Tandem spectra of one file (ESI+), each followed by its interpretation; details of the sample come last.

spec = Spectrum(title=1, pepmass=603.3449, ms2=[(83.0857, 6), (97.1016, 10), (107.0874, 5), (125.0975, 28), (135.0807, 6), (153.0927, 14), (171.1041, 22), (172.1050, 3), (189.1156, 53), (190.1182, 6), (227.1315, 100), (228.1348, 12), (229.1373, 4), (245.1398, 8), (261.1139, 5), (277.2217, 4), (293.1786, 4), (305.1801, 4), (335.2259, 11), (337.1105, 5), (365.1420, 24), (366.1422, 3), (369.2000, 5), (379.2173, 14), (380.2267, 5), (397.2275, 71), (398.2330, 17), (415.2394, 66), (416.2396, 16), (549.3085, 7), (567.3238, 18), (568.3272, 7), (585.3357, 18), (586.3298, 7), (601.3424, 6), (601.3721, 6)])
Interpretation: Ion formula probably C30H51O12+. It comes off at 350 s.

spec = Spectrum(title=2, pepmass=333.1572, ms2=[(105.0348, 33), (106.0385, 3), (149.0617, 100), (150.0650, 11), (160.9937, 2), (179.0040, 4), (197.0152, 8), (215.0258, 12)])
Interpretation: Ion formula probably C16H21N4O4+. This spectrum alone may not be enough to confirm it. It comes off at 363 s.
Structure candidates for C16H20N4O4 [M+H]+, most likely first: Glutaminyl-tryptophan, NC(=O)CCC(N)C(=O)NC(Cc1c[nH]c2ccccc12)C(=O)O, p=0.33; none of these, p=0.67
Peak assignments: 149.0617 = C9H9O2+; 105.0348 = C7H5O+

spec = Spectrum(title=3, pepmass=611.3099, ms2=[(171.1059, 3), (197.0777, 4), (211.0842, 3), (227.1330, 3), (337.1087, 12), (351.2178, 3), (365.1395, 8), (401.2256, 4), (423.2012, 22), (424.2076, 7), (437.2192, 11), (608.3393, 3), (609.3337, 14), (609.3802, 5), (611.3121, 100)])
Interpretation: Ion formula probably C29H48NaO12+. It comes off at 338 s.
Peak assignments: 611.3121 = C29H48NaO12+ precursor; 365.1395 = C13H26NaO10+; 337.1087 = C11H22NaO10+; 197.0777 = C8H14NaO4+

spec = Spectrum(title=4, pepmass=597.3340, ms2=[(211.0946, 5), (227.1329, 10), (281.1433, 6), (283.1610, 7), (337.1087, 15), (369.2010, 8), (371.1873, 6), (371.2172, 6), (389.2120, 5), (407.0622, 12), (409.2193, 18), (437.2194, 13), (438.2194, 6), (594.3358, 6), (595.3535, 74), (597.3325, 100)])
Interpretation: Ion formula probably C29H50NaO11+. It comes off at 345 s.

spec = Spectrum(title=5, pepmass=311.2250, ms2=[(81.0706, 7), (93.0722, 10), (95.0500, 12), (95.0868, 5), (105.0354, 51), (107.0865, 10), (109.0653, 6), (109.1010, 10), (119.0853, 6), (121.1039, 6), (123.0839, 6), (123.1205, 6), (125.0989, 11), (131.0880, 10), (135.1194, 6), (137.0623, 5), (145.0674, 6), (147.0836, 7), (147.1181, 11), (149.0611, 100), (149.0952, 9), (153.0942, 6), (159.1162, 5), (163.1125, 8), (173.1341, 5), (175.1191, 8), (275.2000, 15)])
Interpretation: Ion formula probably C18H31O4+. It comes off at 330 s.
Peak assignments: 275.2000 = C18H27O2+; 163.1125 = C11H15O+; 159.1162 = C12H15+; 149.0952 = C10H13O+; 149.0611 = C9H9O2+; 147.1181 = C11H15+; 119.0853 = C9H11+; 109.1010 = C8H13+; 109.0653 = C7H9O+; 107.0865 = C8H11+; 105.0354 = C7H5O+; 95.0868 = C7H11+; 95.0500 = C6H7O+; 81.0706 = C6H9+

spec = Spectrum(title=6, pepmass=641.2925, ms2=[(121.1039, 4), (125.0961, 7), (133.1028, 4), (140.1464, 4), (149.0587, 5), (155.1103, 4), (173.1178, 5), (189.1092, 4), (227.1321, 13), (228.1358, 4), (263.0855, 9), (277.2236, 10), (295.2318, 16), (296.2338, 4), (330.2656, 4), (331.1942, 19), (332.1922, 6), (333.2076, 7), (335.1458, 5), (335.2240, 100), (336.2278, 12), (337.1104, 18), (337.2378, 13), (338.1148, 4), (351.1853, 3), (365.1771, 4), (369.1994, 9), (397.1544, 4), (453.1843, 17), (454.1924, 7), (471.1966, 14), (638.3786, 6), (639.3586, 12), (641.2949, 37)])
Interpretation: Ion formula probably C30H50KO12+. It comes off at 350 s.
Peak assignments: 641.2949 = C30H50KO12+ precursor; 471.1966 = C21H36KO9+; 453.1843 = C21H34KO8+; 397.1544 = C19H25O9+; 337.2378 = C20H33O4+; 335.2240 = C20H31O4+; 333.2076 = C20H29O4+; 331.1942 = C20H27O4+; 173.1178 = C9H17O3+; 149.0587 = C9H9O2+; 125.0961 = C8H13O+

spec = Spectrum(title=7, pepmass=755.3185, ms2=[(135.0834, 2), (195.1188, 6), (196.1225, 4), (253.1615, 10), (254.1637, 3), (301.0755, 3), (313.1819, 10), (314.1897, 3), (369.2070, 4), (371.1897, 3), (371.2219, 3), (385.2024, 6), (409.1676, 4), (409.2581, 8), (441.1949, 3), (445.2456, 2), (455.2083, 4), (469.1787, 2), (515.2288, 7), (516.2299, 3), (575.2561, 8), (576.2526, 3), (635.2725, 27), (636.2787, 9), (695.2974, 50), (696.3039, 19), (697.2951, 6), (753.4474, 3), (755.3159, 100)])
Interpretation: Candidate ion formulas, none certain: C30H51N4O18+, score 0.10. Mass differences fit C2H4O2 to 695.2974, C6H12O6 to 575.2561. It comes off at 332 s.

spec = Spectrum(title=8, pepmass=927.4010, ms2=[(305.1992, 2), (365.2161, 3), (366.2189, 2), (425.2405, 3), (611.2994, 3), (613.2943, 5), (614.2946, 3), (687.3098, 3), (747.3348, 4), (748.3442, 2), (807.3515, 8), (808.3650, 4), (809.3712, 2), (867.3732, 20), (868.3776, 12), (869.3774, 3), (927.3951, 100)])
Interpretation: Mass differences fit C2H4O2 to 867.3732, C6H12O6 to 747.3348. It comes off at 357 s.

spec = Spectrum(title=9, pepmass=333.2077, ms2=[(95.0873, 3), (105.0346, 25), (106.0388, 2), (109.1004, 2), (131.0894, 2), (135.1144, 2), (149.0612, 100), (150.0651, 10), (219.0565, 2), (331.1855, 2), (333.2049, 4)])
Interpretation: Ion formula probably C20H29O4+. A better scan would help confirm this. It comes off at 329 s.
Peak assignments: 333.2049 = C20H29O4+ precursor; 149.0612 = C9H9O2+; 105.0346 = C7H5O+

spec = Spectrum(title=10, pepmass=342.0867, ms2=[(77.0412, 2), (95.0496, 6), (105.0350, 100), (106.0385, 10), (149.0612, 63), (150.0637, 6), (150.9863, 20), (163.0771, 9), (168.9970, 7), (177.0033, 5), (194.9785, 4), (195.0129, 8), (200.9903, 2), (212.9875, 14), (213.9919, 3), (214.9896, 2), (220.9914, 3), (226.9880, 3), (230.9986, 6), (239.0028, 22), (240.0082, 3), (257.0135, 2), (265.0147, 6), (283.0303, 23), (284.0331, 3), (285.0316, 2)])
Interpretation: Not annotated. It comes off at 361 s.

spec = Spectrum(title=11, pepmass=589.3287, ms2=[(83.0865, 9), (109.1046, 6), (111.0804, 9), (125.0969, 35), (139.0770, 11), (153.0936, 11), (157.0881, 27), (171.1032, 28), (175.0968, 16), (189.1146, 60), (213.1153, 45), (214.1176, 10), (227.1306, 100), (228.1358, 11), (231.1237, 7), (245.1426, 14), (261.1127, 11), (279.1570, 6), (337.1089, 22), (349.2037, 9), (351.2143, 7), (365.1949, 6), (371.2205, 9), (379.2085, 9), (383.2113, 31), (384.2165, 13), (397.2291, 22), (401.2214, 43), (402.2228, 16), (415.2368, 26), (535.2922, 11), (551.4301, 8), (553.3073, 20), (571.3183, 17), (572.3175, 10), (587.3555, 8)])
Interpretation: Ion formula probably C29H49O12+. This ion alone may not settle the call. It comes off at 338 s.
Peak assignments: 571.3183 = C29H47O11+; 553.3073 = C29H45O10+; 535.2922 = C29H43O9+; 415.2368 = C21H35O8+; 401.2214 = C20H33O8+; 383.2113 = C20H31O7+; 379.2085 = C21H31O6+; 365.1949 = C20H29O6+; 351.2143 = C20H31O5+; 349.2037 = C20H29O5+; 279.1570 = C16H23O4+; 261.1127 = C15H17O4+; 231.1237 = C11H19O5+; 227.1306 = C12H19O4+; 189.1146 = C9H17O4+; 175.0968 = C8H15O4+; 171.1032 = C9H15O3+; 157.0881 = C8H13O3+; 139.0770 = C8H11O2+; 125.0969 = C8H13O+; 111.0804 = C7H11O+; 83.0865 = C6H11+

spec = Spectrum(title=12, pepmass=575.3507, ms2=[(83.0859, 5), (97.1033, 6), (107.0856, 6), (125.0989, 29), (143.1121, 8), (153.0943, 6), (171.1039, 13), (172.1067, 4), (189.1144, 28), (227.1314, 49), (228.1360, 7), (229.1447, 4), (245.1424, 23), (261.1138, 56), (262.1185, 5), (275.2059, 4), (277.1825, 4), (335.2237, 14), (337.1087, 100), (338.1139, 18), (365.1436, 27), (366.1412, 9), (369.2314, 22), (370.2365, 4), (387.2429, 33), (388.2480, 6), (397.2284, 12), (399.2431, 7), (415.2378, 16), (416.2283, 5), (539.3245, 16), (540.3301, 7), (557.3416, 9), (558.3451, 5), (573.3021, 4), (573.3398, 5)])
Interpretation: Ion formula probably C29H51O11+. A better scan would help confirm this. Much of the strong signal is not assigned to this ion. It comes off at 343 s.

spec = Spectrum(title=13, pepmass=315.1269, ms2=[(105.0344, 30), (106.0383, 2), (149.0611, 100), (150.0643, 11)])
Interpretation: Likely Diethylene glycol dibenzoate, O=C(OCCOCCOC(=O)c1ccccc1)c1ccccc1 or a close isomer (C18H18O5, [M+H]+). It comes off at 319 s.
Structure candidates for C18H18O5 [M+H]+, most likely first: Diethylene glycol dibenzoate, O=C(OCCOCCOC(=O)c1ccccc1)c1ccccc1, p=0.48; none of these, p=0.52
Peak assignments: 149.0611 = C9H9O2+; 105.0344 = C7H5O+

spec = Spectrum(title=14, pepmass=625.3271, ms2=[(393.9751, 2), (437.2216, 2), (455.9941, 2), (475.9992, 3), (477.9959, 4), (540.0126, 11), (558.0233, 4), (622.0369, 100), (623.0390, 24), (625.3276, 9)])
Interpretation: Ion formula probably C30H50NaO12+. A better scan would help confirm this. Much of the strong signal is not assigned to this ion. It comes off at 350 s.

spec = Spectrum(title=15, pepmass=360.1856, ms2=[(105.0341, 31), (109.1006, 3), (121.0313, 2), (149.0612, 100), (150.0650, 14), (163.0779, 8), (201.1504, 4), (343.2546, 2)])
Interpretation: Ion formula probably C20H26NO5+. It comes off at 361 s.
Peak assignments: 149.0612 = C9H9O2+; 105.0341 = C7H5O+

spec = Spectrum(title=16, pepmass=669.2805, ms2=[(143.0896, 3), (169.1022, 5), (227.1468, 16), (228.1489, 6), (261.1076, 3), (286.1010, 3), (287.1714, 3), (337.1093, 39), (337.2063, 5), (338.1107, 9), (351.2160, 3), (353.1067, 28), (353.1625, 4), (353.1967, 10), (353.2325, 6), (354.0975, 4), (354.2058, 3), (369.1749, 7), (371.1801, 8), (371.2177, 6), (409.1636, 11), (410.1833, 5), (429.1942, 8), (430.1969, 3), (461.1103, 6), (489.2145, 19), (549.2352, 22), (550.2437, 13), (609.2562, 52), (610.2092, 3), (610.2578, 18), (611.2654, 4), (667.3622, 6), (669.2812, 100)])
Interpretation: Ion formula probably C30H46NaO15+. It comes off at 318 s.
Peak assignments: 669.2812 = C30H46NaO15+ precursor; 489.2145 = C24H34NaO9+; 371.2177 = C21H32NaO4+; 371.1801 = C20H28NaO5+; 369.1749 = C15H29O10+; 353.1625 = C18H25O7+; 261.1076 = C13H18NaO4+; 169.1022 = C13H13+

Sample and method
Sample origin: Homo sapiens
MS platform: maXis
Preparation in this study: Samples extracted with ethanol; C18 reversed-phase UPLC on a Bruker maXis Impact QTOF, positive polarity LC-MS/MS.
Material: skin swab
Method: C18 RP-UPLC maXis Impact positive mode
Clinical group: healthy late preterm infant
Keywords: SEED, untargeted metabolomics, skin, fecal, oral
